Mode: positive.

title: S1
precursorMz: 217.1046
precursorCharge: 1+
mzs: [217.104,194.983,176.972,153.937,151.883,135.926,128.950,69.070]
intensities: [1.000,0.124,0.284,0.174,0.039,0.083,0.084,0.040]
Likely inorganic or metal-containing ion. It comes off at 369 s.

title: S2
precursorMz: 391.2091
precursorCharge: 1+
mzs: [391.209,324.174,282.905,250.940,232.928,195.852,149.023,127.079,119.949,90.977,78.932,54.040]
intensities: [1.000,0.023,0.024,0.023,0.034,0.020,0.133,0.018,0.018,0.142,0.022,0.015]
Ion formula probably C20H32NaO6+. This scan alone may not settle the call. It comes off at 369 s.

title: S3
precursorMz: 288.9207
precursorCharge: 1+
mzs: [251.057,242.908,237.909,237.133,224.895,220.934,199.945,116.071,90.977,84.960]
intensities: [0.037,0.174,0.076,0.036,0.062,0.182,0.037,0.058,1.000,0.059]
Likely inorganic or metal-containing ion. It comes off at 369 s.

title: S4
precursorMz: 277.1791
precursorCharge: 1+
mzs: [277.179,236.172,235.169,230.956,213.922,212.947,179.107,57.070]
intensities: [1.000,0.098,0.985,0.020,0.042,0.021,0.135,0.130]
assignment: ["C17H25O3+ precursor",null,"C15H23O2+ (loss of C2H2O)",null,null,null,"C11H15O2+ (loss of C6H10O)","C4H9+"]
Tentatively (2,6-ditert-butyl-4-formylphenyl) acetate, CC(=O)Oc1c(C(C)(C)C)cc(C=O)cc1C(C)(C)C or a related isomer (C17H24O3, [M+H]+). It comes off at 370 s.
Chance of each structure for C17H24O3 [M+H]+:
(2,6-ditert-butyl-4-formylphenyl) acetate, CC(=O)Oc1c(C(C)(C)C)cc(C=O)cc1C(C)(C)C 0.21
(2,4-ditert-butyl-6-formylphenyl) acetate, CC(=O)Oc1c(C=O)cc(C(C)(C)C)cc1C(C)(C)C 0.05
(3,6-ditert-butyl-2-formylphenyl) acetate, CC(=O)Oc1c(C(C)(C)C)ccc(C(C)(C)C)c1C=O 0.03
CC(=O)OC=C1C=C(C(C)(C)C)C(=O)C(C(C)(C)C)=C1 0.03
none of these 0.68

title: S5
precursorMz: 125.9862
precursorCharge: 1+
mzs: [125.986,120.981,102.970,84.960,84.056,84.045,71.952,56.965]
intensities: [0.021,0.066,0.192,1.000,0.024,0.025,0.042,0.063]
Likely calcium adduct ion: CaC3H4NO2+. It comes off at 371 s.

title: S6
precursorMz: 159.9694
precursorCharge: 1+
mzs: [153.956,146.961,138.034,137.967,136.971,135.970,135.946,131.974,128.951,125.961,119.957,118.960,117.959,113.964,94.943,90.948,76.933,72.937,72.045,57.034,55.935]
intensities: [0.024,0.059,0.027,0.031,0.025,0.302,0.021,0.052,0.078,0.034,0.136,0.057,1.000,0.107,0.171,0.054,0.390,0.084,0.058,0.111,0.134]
Likely inorganic or metal-containing ion. It comes off at 372 s.

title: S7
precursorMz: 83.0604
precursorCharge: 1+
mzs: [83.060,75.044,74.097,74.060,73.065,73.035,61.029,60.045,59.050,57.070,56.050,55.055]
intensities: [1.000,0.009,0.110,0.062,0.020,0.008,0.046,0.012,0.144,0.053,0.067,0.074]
Ion formula probably C4H7N2+. It comes off at 376 s.

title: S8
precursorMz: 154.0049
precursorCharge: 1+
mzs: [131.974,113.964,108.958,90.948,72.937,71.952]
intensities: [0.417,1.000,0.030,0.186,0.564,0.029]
Likely inorganic or metal-containing ion. It comes off at 376 s.

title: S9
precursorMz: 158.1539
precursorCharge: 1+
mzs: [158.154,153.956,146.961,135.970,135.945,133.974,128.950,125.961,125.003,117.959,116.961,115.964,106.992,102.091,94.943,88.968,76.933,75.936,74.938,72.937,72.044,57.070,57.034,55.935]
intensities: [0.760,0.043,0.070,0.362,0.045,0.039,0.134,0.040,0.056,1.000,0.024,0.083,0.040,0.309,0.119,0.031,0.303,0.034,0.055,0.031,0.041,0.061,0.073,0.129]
Ion C9H20NO+, likely [M+H]+ of C9H19NO; structure open. Much of the strong signal is not assigned to this ion. It comes off at 377 s.

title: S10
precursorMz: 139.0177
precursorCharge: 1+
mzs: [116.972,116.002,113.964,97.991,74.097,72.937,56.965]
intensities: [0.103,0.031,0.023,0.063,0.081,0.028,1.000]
Likely inorganic or metal-containing ion. It comes off at 379 s.

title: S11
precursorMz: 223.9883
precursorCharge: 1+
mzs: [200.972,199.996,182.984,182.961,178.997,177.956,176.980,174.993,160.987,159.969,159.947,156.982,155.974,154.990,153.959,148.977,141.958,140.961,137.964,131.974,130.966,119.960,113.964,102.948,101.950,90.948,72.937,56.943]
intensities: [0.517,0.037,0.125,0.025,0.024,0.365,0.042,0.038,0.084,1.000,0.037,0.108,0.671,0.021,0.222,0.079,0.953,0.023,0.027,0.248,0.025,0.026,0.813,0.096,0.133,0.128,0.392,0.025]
Likely inorganic or metal-containing ion. It comes off at 379 s.

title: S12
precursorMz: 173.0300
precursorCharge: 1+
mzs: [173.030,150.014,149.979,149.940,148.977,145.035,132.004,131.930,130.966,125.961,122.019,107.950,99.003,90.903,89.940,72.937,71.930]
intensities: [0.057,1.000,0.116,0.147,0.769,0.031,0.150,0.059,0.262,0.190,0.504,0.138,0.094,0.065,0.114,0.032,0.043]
Likely inorganic or metal-containing ion. It comes off at 380 s.

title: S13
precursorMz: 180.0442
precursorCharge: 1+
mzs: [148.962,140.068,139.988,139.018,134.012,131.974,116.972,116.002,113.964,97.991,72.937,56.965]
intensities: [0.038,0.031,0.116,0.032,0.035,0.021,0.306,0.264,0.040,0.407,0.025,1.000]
Likely calcium adduct ion: CaC6H10N3O+. It comes off at 380 s.

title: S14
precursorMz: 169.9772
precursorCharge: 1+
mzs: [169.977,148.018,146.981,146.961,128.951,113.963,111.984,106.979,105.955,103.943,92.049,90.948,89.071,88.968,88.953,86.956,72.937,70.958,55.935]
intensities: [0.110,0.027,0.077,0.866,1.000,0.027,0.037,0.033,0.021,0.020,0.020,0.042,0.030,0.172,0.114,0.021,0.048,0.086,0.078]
Likely inorganic or metal-containing ion. It comes off at 382 s.

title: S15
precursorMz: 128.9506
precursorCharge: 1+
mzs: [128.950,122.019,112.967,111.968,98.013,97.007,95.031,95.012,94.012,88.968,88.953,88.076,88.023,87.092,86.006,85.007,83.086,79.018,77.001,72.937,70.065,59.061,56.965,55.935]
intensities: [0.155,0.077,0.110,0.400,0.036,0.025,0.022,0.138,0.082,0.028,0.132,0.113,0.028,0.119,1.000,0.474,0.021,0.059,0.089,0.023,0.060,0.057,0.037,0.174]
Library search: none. No formula scored well. It comes off at 382 s.

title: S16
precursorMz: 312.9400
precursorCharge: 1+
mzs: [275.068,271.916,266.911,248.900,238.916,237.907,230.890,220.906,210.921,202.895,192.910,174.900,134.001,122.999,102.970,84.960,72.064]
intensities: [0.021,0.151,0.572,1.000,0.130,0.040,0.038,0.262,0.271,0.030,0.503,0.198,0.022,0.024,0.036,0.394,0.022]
Likely inorganic or metal-containing ion. It comes off at 382 s.

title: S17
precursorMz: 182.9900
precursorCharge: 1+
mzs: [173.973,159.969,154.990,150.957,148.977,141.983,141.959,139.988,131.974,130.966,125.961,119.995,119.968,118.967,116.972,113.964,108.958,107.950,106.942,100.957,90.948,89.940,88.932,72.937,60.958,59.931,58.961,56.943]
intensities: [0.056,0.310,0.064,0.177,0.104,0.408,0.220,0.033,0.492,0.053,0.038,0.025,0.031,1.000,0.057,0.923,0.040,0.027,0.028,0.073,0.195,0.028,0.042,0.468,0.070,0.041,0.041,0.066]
Likely inorganic or metal-containing ion. It comes off at 382 s.

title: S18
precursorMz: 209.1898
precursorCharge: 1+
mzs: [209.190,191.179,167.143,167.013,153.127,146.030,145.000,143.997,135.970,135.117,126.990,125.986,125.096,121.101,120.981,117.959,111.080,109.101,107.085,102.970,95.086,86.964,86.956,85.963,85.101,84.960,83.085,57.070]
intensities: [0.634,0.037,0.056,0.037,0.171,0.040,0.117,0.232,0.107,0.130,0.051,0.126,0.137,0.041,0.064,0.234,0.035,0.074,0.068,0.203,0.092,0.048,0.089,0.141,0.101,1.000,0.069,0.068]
Ion formula probably C14H25O+. Much of the strong signal is not assigned to this ion. It comes off at 382 s.

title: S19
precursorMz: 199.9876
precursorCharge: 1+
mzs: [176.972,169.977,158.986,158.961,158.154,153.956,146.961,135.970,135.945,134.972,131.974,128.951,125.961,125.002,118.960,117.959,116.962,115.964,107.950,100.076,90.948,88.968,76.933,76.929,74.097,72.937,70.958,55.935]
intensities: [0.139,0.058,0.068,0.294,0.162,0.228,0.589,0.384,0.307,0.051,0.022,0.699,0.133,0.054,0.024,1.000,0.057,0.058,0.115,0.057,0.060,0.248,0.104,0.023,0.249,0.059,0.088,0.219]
Likely inorganic or metal-containing ion. It comes off at 383 s.

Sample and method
Source given for the study: food fermentation metagenome
Acquired on: Q Exactive
Preparation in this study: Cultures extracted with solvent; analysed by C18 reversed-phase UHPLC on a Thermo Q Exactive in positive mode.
Method: C18 RP-UHPLC positive, Q Exactive
Dataset: cheese cultures - Jan 2018
